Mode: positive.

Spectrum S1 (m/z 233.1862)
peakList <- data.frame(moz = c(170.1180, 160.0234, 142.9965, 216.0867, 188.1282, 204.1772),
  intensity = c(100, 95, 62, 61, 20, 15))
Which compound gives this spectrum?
Tentative composition C11H25N2O3+. Much of the strong signal is not assigned to this ion. Retention 13.1 min. Collision energy 30.

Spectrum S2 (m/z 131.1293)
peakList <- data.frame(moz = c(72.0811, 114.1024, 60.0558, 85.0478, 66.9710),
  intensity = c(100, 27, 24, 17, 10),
  ann = c("C4H10N+ loss of CH5N3", "C5H12N3+ loss of NH3", NA, NA, NA))
Which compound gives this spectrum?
[M+H]+ of C5H14N4; probably Agmatine, N=C(N)NCCCCN or a near isomer. (p = 0.85). Retention 13.1 min. Collision energy 30.
Candidates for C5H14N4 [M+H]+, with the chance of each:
  Agmatine, N=C(N)NCCCCN 0.47
  other 0.53

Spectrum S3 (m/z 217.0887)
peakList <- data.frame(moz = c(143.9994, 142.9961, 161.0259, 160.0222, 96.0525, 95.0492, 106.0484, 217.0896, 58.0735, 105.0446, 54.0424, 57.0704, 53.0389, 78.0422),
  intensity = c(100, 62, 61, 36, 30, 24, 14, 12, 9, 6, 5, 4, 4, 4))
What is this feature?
Probably not a sample metabolite as such: magnesium adduct ion, MgC4H16N3O4Na+. (p = 0.55). Retention 13.1 min. Collision energy 30.

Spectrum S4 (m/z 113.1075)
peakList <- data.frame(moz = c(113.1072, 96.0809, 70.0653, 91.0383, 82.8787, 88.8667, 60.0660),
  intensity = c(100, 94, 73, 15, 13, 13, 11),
  ann = c("precursor", "C6H10N+ loss of NH3", "C4H8N+ loss of C2H5N", NA, NA, NA, NA))
What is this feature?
Likely formula C6H12N2 ([M+H]+, ion C6H13N2+). (p = 0.89). Retention 13.1 min. Collision energy 30.

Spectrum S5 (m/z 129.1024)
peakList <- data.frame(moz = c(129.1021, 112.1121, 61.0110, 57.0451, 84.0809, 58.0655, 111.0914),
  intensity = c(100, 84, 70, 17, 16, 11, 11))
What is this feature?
Likely formula C6H12N2O ([M+H]+, ion C6H13N2O+). The spectrum may be mixed. Retention 13.1 min. Collision energy 30.

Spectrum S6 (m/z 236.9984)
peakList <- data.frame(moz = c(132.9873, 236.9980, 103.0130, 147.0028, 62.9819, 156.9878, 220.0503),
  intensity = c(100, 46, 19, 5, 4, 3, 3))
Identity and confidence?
Reads as inorganic or metal-containing ion. (p = 0.80). Retention 13.1 min. Collision energy 30.

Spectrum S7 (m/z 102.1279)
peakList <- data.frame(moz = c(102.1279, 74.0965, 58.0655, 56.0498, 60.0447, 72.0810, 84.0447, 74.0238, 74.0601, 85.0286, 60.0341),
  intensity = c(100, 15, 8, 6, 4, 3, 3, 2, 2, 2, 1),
  ann = c("precursor", "C4H12N+ loss of C2H4", "C3H8N+ loss of C3H8", NA, NA, "C4H10N+ loss of C2H6", NA, NA, NA, NA, NA))
What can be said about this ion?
[M+H]+ of C6H15N; best candidate, uncertain: Triethylamine, CCN(CC)CC. (p = 0.68). Retention 13.1 min. Collision energy 30.
Candidates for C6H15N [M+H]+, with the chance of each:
  Triethylamine, CCN(CC)CC 0.68
  hexylamine, CCCCCCN 0.05
  other 0.27

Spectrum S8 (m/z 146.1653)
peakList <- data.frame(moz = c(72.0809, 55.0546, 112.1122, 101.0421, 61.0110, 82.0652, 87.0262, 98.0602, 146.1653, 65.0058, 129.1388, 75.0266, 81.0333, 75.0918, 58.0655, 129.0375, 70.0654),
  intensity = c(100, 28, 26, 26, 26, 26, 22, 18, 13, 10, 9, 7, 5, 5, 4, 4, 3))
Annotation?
[M+H]+ of C7H19N3; best candidate, uncertain: spermidine, NCCCCNCCCN. The spectrum may be mixed. Retention 13.1 min. Collision energy 30.

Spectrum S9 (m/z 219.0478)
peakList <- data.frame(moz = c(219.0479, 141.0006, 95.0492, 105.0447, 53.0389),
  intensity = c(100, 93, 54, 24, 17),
  ann = c("precursor", "C6H5O2S+ (piece *S(=O)(=O)c1ccccc1)", "C6H7O+", NA, "C4H5+"))
What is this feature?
Likely Diphenylsulfone, O=S(=O)(c1ccccc1)c1ccccc1 (C12H10O2S, [M+H]+). (p = 0.90). Retention 13.1 min. Collision energy 30.
Candidates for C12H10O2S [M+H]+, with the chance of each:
  Diphenylsulfone, O=S(=O)(c1ccccc1)c1ccccc1 0.90
  other 0.10

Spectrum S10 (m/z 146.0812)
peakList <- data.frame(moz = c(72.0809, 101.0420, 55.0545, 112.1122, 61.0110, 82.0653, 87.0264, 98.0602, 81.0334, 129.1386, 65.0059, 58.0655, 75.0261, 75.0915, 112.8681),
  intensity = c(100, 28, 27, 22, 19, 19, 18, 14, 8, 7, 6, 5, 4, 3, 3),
  ann = c("C4H10N+ loss of C2H2O3", NA, "C4H7+ loss of C2H5NO3", NA, NA, "C5H8N+ loss of CH2O2 + H2O", NA, "C5H8NO+ loss of CH4O2", "C5H5O+ loss of CH7NO2", NA, NA, "C3H8N+ loss of C3H4O3", NA, NA, NA))
Identity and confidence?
Likely formula C6H11NO3 ([M+H]+, ion C6H12NO3+). This scan alone may not settle the call. (p = 0.82) The spectrum may be mixed. Retention 13.1 min. Collision energy 30.
Candidates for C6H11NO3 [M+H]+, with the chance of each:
  2-formamido-3-methylbutanoic acid, CC(C)C(NC=O)C(=O)O 0.06
  3-amino-4-methyl-2-oxopentanoic acid, CC(C)C(N)C(=O)C(=O)O 0.04
  N-Isobutyrylglycine, CC(C)C(=O)NCC(=O)O 0.04
  other 0.86

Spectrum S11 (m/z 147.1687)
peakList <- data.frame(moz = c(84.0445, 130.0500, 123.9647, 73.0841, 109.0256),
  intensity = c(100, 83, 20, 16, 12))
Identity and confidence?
Ion formula C7H20N3+; adduct and structure open. What was isolated is the M+1 isotope of that ion. The spectrum may be mixed. Retention 13.1 min. Collision energy 30.

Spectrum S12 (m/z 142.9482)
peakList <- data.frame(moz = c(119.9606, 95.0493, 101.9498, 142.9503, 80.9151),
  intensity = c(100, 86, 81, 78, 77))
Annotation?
Reads as inorganic or metal-containing ion. (p = 0.80). Retention 13.1 min. Collision energy 30.

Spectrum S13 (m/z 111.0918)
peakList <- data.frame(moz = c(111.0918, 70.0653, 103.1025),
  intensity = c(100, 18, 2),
  ann = c("precursor", "C4H8N+ loss of C2H3N", NA))
Best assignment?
Ion formula C6H11N2+; adduct and structure open. This scan alone may not settle the call. (p = 0.97). Retention 13.1 min. Collision energy 30.

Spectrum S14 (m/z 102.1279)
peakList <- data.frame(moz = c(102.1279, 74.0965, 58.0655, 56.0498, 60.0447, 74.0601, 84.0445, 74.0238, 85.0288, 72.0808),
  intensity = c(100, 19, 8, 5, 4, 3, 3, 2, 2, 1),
  ann = c("precursor", "C4H12N+ loss of C2H4", "C3H8N+ loss of C3H8", NA, NA, NA, NA, NA, NA, "C4H10N+ loss of C2H6"))
What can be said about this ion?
Likely formula C6H15N ([M+H]+, ion C6H16N+). (p = 0.88). Retention 13.1 min. Collision energy 30.
Candidates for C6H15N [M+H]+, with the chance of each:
  Triethylamine, CCN(CC)CC 0.44
  other 0.56

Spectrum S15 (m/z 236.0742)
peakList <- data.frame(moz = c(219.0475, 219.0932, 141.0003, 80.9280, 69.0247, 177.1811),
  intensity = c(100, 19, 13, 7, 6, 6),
  ann = c("C12H11O2S+ loss of NH3", NA, "C6H5O2S+ loss of C6H9N", NA, NA, NA))
What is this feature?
Tentative composition C12H14NO2S+. (p = 0.81). Retention 13.1 min. Collision energy 30.

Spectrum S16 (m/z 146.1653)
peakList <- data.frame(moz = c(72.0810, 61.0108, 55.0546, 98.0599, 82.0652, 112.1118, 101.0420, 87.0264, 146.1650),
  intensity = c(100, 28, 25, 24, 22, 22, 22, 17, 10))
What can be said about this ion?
[M+H]+ of C7H19N3; best candidate, uncertain: spermidine, NCCCCNCCCN. The spectrum may be mixed. Retention 13.1 min. Collision energy 30.

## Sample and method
Sample origin: Arabidopsis thaliana
Mass spectrometer: Thermo Q Exactive HF hybrid Orbitrap
Material: plant tissue
Method: HILIC amide, positive mode
Data set: Arabidopsis Nit1 knockout metabolomics
Accession: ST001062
